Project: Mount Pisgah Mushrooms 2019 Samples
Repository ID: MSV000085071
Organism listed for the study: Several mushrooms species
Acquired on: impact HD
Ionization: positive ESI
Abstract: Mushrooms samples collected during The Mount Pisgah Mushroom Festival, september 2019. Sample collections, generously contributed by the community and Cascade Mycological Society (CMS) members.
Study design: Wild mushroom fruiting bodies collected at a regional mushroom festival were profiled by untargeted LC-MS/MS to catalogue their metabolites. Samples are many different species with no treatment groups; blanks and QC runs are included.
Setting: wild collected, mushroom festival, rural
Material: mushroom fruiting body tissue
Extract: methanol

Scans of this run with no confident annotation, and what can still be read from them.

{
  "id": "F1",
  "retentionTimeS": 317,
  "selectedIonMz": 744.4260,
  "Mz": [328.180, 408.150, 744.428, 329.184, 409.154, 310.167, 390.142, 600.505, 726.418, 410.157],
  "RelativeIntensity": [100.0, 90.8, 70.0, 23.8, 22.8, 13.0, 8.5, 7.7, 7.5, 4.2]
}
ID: Tentative formulas, best first: C43H58N3O8+, score 0.12. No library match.

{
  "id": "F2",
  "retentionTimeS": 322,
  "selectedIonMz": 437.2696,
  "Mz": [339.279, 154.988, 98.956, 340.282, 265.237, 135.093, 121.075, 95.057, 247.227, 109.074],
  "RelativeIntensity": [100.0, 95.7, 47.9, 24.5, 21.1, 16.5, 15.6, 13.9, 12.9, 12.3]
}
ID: Low-mass fragments fit 121.075 C7H9N2+. No formula scored well. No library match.

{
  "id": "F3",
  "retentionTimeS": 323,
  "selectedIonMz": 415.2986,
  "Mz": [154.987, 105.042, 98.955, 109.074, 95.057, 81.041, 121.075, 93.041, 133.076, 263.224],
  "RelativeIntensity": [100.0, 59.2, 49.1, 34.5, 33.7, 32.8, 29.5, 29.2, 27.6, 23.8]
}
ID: Low-mass fragments fit 133.076 C8H9N2+. No formula scored well. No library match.
